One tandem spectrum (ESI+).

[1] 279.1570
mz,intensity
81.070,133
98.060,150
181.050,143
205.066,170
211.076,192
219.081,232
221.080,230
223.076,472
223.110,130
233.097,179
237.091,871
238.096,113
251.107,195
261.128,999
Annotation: Best ion formula, uncertain: C14H24NaO4+. This spectrum alone may not be enough to confirm it. Retention time: 175 s.

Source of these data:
Mass spectrometer: Q Exactive
Study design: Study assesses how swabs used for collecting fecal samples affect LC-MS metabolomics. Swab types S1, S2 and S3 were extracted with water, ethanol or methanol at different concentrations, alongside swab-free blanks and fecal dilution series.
Run type: blank
Method: C18 RP-UHPLC Q Exactive positive
Study: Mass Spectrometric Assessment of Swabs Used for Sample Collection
